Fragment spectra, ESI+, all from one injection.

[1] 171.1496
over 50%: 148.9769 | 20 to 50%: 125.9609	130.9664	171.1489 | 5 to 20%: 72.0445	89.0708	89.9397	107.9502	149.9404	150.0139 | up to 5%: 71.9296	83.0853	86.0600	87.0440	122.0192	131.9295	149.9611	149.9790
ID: Best ion formula, uncertain: C9H19N2O+. Much of the strong signal is not assigned to this ion. RT = 0.0 min

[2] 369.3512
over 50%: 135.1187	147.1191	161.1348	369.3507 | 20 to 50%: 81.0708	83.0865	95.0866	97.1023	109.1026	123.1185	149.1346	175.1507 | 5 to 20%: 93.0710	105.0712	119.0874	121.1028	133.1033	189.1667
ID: The ion is C27H45+. A better scan would help confirm this. Much of the strong signal is not assigned to this ion. RT = 0.0 min

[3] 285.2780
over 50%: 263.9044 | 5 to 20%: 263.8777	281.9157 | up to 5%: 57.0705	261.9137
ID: The ion is C18H37O2+. A better scan would help confirm this. Much of the strong signal is not assigned to this ion. RT = 0.0 min

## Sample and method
Source: Homo sapiens
MS platform: Q Exactive
Preparation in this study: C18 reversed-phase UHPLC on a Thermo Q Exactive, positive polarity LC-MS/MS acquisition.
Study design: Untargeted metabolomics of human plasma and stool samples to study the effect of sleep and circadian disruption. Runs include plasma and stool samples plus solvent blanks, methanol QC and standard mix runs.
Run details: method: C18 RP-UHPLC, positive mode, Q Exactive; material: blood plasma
Title: ONR HumanStudy
